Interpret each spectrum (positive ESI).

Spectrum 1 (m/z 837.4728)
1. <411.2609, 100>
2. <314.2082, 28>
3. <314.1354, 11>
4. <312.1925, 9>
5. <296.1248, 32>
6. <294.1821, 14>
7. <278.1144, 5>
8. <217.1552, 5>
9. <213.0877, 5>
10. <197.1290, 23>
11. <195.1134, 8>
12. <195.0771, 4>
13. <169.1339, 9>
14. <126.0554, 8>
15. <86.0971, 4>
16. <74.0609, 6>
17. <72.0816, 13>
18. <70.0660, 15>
Ion formula probably C39H65N8O12+. RT = 9.8 min.
Peak assignments: 70.0660 = C4H8N+; 72.0816 = C4H10N+; 74.0609 = C3H8NO+; 86.0971 = C5H12N+; 126.0554 = C6H8NO2+; 169.1339 = C9H17N2O+; 195.0771 = C9H11N2O3+; 195.1134 = C10H15N2O2+; 197.1290 = C10H17N2O2+; 213.0877 = C9H13N2O4+; 217.1552 = C10H21N2O3+; 278.1144 = C13H16N3O4+; 294.1821 = C15H24N3O3+; 296.1248 = C13H18N3O5+; 312.1925 = C15H26N3O4+; 314.1354 = C13H20N3O6+; 314.2082 = C15H28N3O4+

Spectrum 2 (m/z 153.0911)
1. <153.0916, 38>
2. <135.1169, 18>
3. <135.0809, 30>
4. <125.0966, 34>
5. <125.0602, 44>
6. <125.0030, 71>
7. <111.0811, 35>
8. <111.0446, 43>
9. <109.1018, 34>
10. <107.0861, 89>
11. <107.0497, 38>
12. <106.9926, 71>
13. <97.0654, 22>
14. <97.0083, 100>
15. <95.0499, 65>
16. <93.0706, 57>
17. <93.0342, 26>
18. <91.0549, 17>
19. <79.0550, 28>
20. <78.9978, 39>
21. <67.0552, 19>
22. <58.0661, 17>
Composition C9H13O2+; not identified further. RT = 9.8 min.
Peak assignments: 67.0552 = C5H7+ loss of C4H6O2; 79.0550 = C6H7+ loss of C3H6O2; 91.0549 = C7H7+ loss of C2H6O2; 93.0342 = C6H5O+ loss of C3H8O; 93.0706 = C7H9+ loss of C2H4O2; 95.0499 = C6H7O+ loss of C3H6O; 97.0654 = C6H9O+ loss of C3H4O; 107.0497 = C7H7O+ loss of C2H6O; 107.0861 = C8H11+ loss of CH2O2; 109.1018 = C8H13+ loss of CO2; 111.0446 = C6H7O2+ loss of C3H6; 111.0811 = C7H11O+ loss of C2H2O; 125.0602 = C7H9O2+ loss of C2H4; 125.0966 = C8H13O+ loss of CO; 135.0809 = C9H11O+ loss of H2O; 153.0916 = C9H13O2+ precursor

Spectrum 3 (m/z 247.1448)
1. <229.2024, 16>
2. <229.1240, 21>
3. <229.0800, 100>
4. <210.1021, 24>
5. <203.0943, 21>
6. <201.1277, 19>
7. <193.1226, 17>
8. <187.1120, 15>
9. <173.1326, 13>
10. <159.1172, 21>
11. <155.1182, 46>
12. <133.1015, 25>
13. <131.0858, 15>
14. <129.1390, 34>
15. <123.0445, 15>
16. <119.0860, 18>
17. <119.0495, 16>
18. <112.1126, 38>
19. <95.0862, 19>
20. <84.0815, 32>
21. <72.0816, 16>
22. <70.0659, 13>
Ion formula probably C14H19N2O2+. Another ion of the same compound would help confirm this. RT = 9.8 min.
Peak assignments: 70.0659 = C4H8N+; 72.0816 = C4H10N+; 84.0815 = C5H10N+; 95.0862 = C7H11+; 112.1126 = C7H14N+; 119.0495 = C8H7O+; 119.0860 = C9H11+; 123.0445 = C7H7O2+; 131.0858 = C10H11+; 133.1015 = C10H13+; 155.1182 = C8H15N2O+ loss of C6H4O; 159.1172 = C12H15+ loss of C2H4N2O2; 173.1326 = C13H17+ loss of CH2N2O2; 187.1120 = C13H15O+ loss of CH4N2O; 193.1226 = C12H17O2+ loss of C2H2N2; 203.0943 = C12H13NO2+•

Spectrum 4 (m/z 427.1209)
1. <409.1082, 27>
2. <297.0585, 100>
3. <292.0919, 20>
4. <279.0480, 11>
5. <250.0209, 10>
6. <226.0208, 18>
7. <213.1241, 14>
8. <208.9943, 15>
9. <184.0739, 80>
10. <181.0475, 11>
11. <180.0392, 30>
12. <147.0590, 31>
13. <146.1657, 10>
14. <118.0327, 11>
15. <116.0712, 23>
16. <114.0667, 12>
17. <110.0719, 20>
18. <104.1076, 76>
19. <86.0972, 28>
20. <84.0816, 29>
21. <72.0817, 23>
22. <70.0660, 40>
Low-mass fragments fit 146.1657 C7H20N3+, 116.0712 C5H10NO2+, 114.0667 C4H8N3O+, 104.1076 C5H14NO+, 86.0972 C5H12N+, 84.0816 C5H10N+, 72.0817 C4H10N+, 70.0660 C4H8N+. No confident formula. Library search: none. RT = 9.8 min

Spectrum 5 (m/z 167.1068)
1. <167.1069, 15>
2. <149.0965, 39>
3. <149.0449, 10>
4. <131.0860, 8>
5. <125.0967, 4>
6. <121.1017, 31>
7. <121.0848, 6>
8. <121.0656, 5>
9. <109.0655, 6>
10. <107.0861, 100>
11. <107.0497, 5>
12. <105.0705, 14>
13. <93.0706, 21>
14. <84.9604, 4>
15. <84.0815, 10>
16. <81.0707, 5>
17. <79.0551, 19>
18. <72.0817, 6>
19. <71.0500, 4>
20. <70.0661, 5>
Mass differences fit H2O to 149.0965, CH2O2 to 121.1017, C2H4O2 to 107.0861. Low-mass fragments fit 121.1017 C9H13+, 121.0656 C8H9O+, 109.0655 C7H9O+, 107.0861 C8H11+, 107.0497 C7H7O+, 105.0705 C8H9+, 93.0706 C7H9+, 81.0707 C6H9+, 79.0551 C6H7+, 72.0817 C4H10N+. No confident formula. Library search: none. RT = 9.8 min

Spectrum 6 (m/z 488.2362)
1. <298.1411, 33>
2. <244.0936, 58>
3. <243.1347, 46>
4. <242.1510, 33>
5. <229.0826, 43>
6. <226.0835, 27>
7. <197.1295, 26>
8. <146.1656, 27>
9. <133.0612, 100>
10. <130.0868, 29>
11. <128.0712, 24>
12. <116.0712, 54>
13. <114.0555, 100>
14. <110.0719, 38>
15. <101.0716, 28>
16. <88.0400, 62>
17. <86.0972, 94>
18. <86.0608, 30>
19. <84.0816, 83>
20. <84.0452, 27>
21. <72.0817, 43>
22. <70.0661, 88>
Ion C20H34N5O9+, likely [M+H]+ of C20H33N5O9; structure open. Class: Carboxylic acids and derivatives. RT = 9.8 min.
Peak assignments: 70.0661 = C4H8N+; 72.0817 = C4H10N+; 84.0452 = C4H6NO+; 84.0816 = C5H10N+; 86.0608 = C4H8NO+; 86.0972 = C5H12N+; 88.0400 = C3H6NO2+; 101.0716 = C4H9N2O+; 110.0719 = C5H8N3+; 114.0555 = C5H8NO2+; 116.0712 = C5H10NO2+; 128.0712 = C6H10NO2+; 130.0868 = C6H12NO2+; 133.0612 = C4H9N2O3+; 146.1656 = C7H20N3+; 197.1295 = C10H17N2O2+; 226.0835 = C9H12N3O4+; 229.0826 = C9H13N2O5+; 242.1510 = C11H20N3O3+; 243.1347 = C11H19N2O4+; 244.0936 = C9H14N3O5+; 298.1411 = C13H20N3O5+

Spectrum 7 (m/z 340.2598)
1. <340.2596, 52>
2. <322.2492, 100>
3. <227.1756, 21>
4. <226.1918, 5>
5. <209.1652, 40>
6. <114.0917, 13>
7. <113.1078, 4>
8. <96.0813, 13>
[M+H]+ of C18H33N3O3, probably O=C1CCCCCNC(=O)CCCCCNC(=O)CCCCCN1. Class: Lactams. RT = 9.8 min.
Possible structures for C18H33N3O3 [M+H]+ (probability): O=C1CCCCCNC(=O)CCCCCNC(=O)CCCCCN1 (0.74); none of these (0.26)
Peak assignments: 96.0813 = C6H10N+; 113.1078 = C6H13N2+; 114.0917 = C6H12NO+; 209.1652 = C12H21N2O+; 226.1918 = C12H24N3O+; 227.1756 = C12H23N2O2+; 322.2492 = C18H32N3O2+ loss of H2O; 340.2596 = C18H34N3O3+ precursor

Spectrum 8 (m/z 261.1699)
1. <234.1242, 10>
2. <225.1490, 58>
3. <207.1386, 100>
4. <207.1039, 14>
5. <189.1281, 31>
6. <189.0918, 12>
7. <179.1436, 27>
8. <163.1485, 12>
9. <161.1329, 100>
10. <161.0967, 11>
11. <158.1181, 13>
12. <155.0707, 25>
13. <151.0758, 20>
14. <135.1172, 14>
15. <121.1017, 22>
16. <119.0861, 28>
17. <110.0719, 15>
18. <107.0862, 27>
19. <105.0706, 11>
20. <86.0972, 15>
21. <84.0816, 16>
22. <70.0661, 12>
Mass differences fit 2 H2O to 225.1490, 3 H2O to 207.1386. Low-mass fragments fit 86.0972 C5H12N+, 84.0816 C5H10N+, 70.0661 C4H8N+. No confident formula. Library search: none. RT = 9.8 min

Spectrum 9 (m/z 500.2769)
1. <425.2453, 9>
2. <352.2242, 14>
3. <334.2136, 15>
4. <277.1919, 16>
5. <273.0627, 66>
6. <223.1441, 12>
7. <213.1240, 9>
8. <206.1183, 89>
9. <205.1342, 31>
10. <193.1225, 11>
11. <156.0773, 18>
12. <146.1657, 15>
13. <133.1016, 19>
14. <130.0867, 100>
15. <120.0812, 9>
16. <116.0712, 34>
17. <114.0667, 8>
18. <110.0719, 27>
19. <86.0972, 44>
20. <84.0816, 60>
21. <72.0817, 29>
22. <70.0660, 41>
Ion C27H38N3O6+, likely [M+H]+ of C27H37N3O6; structure open. RT = 9.8 min.
Possible structures for C27H37N3O6 [M+H]+ (probability): O=C(CO)NCCCCN(CCCNC(=O)CCc1ccc(O)cc1)C(=O)CCc1ccc(O)cc1 (in silico) (0.15); none of these (0.85)
Peak assignments: 70.0660 = C4H8N+; 72.0817 = C4H10N+; 84.0816 = C5H10N+; 86.0972 = C5H12N+; 110.0719 = C5H8N3+; 114.0667 = C4H8N3O+; 116.0712 = C5H10NO2+; 120.0812 = C8H10N+; 130.0867 = C6H12NO2+; 133.1016 = C10H13+; 146.1657 = C7H20N3+; 156.0773 = C6H10N3O2+; 193.1225 = C12H17O2+; 205.1342 = C12H17N2O+; 206.1183 = C12H16NO2+; 213.1240 = C10H17N2O3+; 223.1441 = C12H19N2O2+; 277.1919 = C16H25N2O2+; 334.2136 = C18H28N3O3+; 352.2242 = C18H30N3O4+; 425.2453 = C25H33N2O4+ loss of C2H5NO2

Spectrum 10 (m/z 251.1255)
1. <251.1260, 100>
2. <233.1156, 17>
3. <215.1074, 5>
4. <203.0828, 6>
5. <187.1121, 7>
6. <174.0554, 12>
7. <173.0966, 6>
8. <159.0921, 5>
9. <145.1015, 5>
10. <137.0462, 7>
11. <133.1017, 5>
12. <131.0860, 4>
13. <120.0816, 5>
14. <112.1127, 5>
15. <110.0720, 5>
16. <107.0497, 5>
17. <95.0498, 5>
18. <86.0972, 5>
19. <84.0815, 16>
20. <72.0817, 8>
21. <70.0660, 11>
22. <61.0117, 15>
Mass differences fit H2O to 233.1156. Low-mass fragments fit 159.0921 C10H11N2+, 112.1127 C7H14N+, 95.0498 C6H7O+, 86.0972 C5H12N+, 84.0815 C5H10N+, 72.0817 C4H10N+, 70.0660 C4H8N+. No confident formula. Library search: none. RT = 9.8 min

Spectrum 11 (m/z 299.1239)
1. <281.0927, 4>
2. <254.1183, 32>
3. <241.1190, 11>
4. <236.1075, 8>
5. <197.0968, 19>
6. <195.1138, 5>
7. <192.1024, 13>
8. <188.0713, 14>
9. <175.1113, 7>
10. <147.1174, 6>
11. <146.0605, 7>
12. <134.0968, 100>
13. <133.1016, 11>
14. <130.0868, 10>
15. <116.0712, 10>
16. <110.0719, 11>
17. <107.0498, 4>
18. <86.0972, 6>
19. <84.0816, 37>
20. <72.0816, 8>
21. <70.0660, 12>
Low-mass fragments fit 147.1174 C11H15+, 134.0968 C9H12N+, 133.1016 C10H13+, 130.0868 C6H12NO2+, 116.0712 C5H10NO2+, 86.0972 C5H12N+, 84.0816 C5H10N+, 72.0816 C4H10N+, 70.0660 C4H8N+. No confident formula. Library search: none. RT = 9.8 min

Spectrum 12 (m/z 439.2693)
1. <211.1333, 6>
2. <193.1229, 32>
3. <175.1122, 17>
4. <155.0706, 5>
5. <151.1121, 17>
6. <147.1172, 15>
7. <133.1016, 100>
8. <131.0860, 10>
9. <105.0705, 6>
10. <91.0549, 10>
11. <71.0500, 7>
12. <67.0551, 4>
Ion formula probably C24H39O7+. Another ion of the same compound would help confirm this. RT = 9.8 min.
Peak assignments: 67.0551 = C5H7+; 71.0500 = C4H7O+; 91.0549 = C7H7+; 105.0705 = C8H9+; 131.0860 = C10H11+; 133.1016 = C10H13+; 147.1172 = C11H15+; 151.1121 = C10H15O+; 155.0706 = C8H11O3+; 175.1122 = C12H15O+; 193.1229 = C12H17O2+; 211.1333 = C12H19O3+

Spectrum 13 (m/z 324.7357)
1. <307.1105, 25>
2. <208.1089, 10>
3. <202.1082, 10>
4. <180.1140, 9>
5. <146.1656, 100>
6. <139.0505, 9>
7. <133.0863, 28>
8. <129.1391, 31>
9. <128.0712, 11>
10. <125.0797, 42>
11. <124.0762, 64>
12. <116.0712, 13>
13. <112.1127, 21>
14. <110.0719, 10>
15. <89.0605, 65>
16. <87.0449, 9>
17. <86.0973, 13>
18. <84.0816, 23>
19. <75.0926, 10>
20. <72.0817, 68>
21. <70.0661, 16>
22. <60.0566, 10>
Low-mass fragments fit 124.0762 C7H10NO+, 116.0712 C5H10NO2+, 112.1127 C7H14N+, 89.0605 C4H9O2+, 87.0449 C4H7O2+, 86.0973 C5H12N+, 84.0816 C5H10N+, 75.0926 C3H11N2+, 72.0817 C4H10N+, 70.0661 C4H8N+. No confident formula. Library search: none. RT = 9.9 min

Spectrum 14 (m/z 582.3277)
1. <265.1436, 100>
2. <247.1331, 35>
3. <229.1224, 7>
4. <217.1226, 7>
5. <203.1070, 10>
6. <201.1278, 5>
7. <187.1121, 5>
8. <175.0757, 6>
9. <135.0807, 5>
Formula candidates: C30H48NO10+, score 0.78. Under C30H48NO10+: assigned ions: 265.1436 C15H21O4+, 247.1331 C15H19O3+, 229.1224 C15H17O2+, 217.1226 C14H17O2+, 203.1070 C13H15O2+, 201.1278 C14H17O+, 187.1121 C13H15O+, 175.0757 C11H11O2+, 135.0807 C9H11O+. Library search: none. RT = 9.9 min

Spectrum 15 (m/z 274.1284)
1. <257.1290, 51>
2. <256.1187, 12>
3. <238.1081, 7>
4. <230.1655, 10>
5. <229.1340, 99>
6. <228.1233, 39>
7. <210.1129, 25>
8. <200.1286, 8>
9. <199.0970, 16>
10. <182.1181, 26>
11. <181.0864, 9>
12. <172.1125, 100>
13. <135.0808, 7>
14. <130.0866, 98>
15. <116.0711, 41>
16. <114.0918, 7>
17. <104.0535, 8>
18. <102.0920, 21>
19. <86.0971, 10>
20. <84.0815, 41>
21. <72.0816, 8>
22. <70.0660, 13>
Ion C12H20NO6+, likely [M+H]+ of C12H19NO6; structure open. Class: Carboxylic acids and derivatives. A better scan would help confirm this. RT = 9.9 min.
Peak assignments: 70.0660 = C4H8N+; 72.0816 = C4H10N+; 84.0815 = C5H10N+; 86.0971 = C5H12N+; 102.0920 = C5H12NO+; 114.0918 = C6H12NO+; 116.0711 = C5H10NO2+; 130.0866 = C6H12NO2+; 135.0808 = C9H11O+; 181.0864 = C10H13O3+ loss of C2H7NO3; 182.1181 = C10H16NO2+ loss of C2H4O4; 199.0970 = C10H15O4+ loss of C2H5NO2; 200.1286 = C10H18NO3+ loss of C2H2O3; 210.1129 = C11H16NO3+ loss of CH2O2 + H2O; 228.1233 = C11H18NO4+ loss of CH2O2; 238.1081 = C12H16NO4+ loss of 2 H2O; 256.1187 = C12H18NO5+ loss of H2O

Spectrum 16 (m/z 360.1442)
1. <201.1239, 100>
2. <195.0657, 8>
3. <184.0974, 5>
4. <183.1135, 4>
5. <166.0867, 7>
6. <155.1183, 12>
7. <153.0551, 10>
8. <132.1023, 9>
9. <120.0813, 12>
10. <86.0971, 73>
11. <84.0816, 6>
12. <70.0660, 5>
Ion formula probably C19H22NO6+. A better scan would help confirm this. Some main peaks are unassigned, so the spectrum may be mixed. RT = 9.9 min

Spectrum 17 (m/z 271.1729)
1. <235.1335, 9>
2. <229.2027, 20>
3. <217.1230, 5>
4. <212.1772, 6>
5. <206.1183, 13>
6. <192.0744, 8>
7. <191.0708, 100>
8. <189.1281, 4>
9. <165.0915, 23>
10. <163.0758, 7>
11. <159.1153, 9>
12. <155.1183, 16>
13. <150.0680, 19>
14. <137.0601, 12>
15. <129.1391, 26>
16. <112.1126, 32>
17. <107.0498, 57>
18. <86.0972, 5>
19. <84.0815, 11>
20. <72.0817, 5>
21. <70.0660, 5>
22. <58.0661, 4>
Low-mass fragments fit 129.1391 C7H17N2+, 112.1126 C7H14N+, 84.0815 C5H10N+. No confident formula. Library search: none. RT = 9.9 min

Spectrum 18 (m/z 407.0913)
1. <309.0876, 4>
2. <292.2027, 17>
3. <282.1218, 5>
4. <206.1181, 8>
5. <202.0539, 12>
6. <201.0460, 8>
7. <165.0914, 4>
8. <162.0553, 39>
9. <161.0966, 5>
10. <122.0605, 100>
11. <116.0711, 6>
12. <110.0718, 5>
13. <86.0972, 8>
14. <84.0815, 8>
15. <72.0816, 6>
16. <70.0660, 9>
Low-mass fragments fit 116.0711 C5H10NO2+, 110.0718 C5H8N3+, 86.0972 C5H12N+, 84.0815 C5H10N+, 72.0816 C4H10N+, 70.0660 C4H8N+. Formula candidates: C18H19N2O7S+, score 0.47. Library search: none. RT = 9.9 min

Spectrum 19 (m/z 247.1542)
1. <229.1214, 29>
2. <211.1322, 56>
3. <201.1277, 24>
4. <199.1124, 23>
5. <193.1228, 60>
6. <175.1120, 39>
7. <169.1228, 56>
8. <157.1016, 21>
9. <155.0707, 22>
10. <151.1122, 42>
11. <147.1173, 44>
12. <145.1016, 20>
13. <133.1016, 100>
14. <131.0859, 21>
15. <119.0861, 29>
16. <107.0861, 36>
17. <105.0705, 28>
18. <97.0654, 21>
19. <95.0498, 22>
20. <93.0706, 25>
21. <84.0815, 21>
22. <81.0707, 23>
Mass differences fit 3 H2O to 193.1228. Low-mass fragments fit 97.0654 C6H9O+, 84.0815 C5H10N+, 81.0707 C6H9+. No confident formula. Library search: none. RT = 10.0 min

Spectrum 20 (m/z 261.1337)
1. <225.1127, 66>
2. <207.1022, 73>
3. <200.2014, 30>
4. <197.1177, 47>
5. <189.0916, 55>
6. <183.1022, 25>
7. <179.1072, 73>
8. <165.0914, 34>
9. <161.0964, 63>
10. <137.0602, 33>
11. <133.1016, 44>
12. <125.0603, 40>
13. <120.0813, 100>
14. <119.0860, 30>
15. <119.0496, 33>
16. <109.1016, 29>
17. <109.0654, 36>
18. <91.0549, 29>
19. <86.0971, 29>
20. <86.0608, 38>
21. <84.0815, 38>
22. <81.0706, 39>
Mass differences fit 2 H2O to 225.1127, 3 H2O to 207.1022, CH2O2 + H2O to 197.1177, C6H12O6 to 81.0706. Low-mass fragments fit 125.0603 C7H9O2+, 120.0813 C8H10N+, 109.1016 C8H13+, 109.0654 C7H9O+, 86.0971 C5H12N+, 86.0608 C4H8NO+, 84.0815 C5H10N+, 81.0706 C6H9+. No confident formula. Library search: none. RT = 10.0 min

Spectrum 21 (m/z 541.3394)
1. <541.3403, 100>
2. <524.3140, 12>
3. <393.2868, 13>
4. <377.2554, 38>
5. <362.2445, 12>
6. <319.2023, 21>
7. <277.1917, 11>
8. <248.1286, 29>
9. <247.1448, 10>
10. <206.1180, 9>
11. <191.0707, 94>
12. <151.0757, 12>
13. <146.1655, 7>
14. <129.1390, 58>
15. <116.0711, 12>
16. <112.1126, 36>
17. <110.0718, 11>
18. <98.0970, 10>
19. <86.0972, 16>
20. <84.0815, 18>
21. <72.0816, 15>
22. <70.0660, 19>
Ion C30H45N4O5+, likely [M+H]+ of C30H44N4O5; structure open. RT = 10.0 min.
Peak assignments: 70.0660 = C4H8N+; 72.0816 = C4H10N+; 84.0815 = C5H10N+; 86.0972 = C5H12N+; 98.0970 = C6H12N+; 110.0718 = C5H8N3+; 112.1126 = C7H14N+; 116.0711 = C5H10NO2+; 129.1390 = C7H17N2+; 146.1655 = C7H20N3+; 151.0757 = C9H11O2+; 191.0707 = C11H11O3+; 206.1180 = C12H16NO2+; 247.1448 = C14H19N2O2+; 248.1286 = C14H18NO3+; 277.1917 = C16H25N2O2+; 319.2023 = C18H27N2O3+; 362.2445 = C20H32N3O3+; 377.2554 = C20H33N4O3+; 393.2868 = C21H37N4O3+; 524.3140 = C30H42N3O5+ loss of NH3; 541.3403 = C30H45N4O5+ precursor

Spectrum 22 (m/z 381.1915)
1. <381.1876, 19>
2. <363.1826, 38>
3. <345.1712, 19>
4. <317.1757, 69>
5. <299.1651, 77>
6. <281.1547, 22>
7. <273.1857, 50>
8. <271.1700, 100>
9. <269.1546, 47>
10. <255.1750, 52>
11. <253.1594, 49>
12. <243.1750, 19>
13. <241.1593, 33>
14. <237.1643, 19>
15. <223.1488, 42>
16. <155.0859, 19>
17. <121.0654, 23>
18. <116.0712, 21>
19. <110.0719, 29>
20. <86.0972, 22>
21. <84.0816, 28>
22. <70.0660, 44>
Mass differences fit H2O to 363.1826, 2 H2O to 345.1712, CH2O2 + H2O to 317.1757. Low-mass fragments fit 155.0859 C12H11+, 121.0654 C8H9O+, 116.0712 C5H10NO2+, 86.0972 C5H12N+, 84.0816 C5H10N+, 70.0660 C4H8N+. Formula candidates: C21H25N4O3+, score 0.11. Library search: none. RT = 10.0 min

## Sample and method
Species: Mus musculus
Mass spectrometer: Q-Exactive
Study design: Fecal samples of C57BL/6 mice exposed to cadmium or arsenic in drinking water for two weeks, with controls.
Sample metadata: material: feces; time: 2 weeks exposure; strain: C57BL/6; medium: drinking water; method: nanoLC Q-Exactive positive DDA
Data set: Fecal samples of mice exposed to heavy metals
